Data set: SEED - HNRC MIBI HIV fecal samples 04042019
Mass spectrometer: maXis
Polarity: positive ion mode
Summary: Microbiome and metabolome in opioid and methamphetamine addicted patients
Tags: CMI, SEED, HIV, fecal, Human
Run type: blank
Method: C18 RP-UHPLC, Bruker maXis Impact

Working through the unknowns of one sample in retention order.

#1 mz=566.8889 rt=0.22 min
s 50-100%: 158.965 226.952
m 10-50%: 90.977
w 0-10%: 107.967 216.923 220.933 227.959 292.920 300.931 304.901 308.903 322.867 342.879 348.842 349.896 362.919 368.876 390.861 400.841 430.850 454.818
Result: Likely inorganic or metal-containing ion.

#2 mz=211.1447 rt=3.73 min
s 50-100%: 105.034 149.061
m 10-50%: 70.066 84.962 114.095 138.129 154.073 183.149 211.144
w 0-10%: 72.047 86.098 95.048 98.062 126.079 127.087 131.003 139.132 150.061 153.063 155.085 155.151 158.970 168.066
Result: Neutral losses: CO to 183.149. Ranked ion formulas (unconfirmed): C11H19N2O2+ 0.39. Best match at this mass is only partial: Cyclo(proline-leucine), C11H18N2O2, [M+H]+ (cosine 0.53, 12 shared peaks).

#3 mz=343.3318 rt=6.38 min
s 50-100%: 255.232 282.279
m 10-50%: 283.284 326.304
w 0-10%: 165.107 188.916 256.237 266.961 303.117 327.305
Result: C20H43N2O2+; most likely C20H42N2O2 as [M+H]+. No structure assigned.
Chance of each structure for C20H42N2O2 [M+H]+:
N-[2-(2-hydroxyethylamino)ethyl]hexadecanamide, CCCCCCCCCCCCCCCC(=O)NCCNCCO: 0.30
CCCCCCCCCCCCCCCC(=O)N(CCN)CCO (in silico): 0.09
something else: 0.61
Assigned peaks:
326.304 C20H40NO2+ loss of NH3
282.279 C18H36NO+ loss of C2H7NO
255.232 C16H31O2+ loss of C4H12N2

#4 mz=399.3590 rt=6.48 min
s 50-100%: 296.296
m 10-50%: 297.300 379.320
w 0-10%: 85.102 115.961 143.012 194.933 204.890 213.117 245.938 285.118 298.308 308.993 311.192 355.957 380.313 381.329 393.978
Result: [M+H]+ of C23H46N2O3; probably pendecamaine, CCCCCCCCCCCCCCCC(=O)NCCC[N+](C)(C)CC(=O)[O-] or a near isomer.
Chance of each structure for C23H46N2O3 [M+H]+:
pendecamaine, CCCCCCCCCCCCCCCC(=O)NCCC[N+](C)(C)CC(=O)[O-]: 0.78
something else: 0.22
Assigned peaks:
296.296 C19H38NO+

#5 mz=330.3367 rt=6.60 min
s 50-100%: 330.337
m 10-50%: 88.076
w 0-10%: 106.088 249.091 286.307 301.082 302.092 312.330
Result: Composition C20H44NO2+; not identified further.

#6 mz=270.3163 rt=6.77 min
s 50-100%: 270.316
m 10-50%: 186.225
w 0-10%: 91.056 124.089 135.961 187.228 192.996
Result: Tentative composition C18H40N+. This scan alone may not settle the call.

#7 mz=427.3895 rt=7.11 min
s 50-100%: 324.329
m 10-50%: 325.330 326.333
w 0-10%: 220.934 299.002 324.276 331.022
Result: Composition C25H51N2O3+; not identified further. This scan alone may not settle the call.

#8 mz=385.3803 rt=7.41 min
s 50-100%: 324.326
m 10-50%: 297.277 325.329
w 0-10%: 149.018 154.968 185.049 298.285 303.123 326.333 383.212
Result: C23H49N2O2+; most likely C23H48N2O2 as [M+H]+. No structure assigned.
Chance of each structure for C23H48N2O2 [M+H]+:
N,N-dimethyl-3-(octadecanoylamino)propan-1-amine oxide, CCCCCCCCCCCCCCCCCC(=O)NCCC[N+](C)(C)[O-]: 0.49
something else: 0.51
Assigned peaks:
324.326 C21H42NO+ loss of C2H7NO
297.277 C19H37O2+ loss of C4H12N2

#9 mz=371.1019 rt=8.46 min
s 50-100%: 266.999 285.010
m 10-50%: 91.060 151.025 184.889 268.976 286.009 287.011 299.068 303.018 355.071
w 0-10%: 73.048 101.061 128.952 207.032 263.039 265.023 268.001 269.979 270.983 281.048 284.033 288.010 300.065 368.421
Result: Likely siloxane background ion.

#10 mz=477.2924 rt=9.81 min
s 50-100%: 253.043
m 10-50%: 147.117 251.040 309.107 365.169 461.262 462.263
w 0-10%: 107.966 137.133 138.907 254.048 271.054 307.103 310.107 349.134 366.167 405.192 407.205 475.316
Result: No formula scored well. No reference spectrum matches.

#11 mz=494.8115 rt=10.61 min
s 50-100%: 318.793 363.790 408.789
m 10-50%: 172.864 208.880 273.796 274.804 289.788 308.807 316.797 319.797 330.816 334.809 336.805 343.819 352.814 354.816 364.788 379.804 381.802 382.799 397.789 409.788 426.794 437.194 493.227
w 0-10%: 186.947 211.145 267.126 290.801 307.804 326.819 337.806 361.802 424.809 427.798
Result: Likely inorganic or metal-containing ion.

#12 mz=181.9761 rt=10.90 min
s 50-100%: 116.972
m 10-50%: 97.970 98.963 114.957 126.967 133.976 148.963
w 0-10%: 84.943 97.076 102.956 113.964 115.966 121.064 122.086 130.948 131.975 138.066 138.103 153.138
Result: No formula scored well. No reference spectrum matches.

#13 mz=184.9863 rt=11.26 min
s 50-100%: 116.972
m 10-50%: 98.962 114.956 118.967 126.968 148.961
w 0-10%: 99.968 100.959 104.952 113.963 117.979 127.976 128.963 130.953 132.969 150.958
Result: Likely inorganic or metal-containing ion.
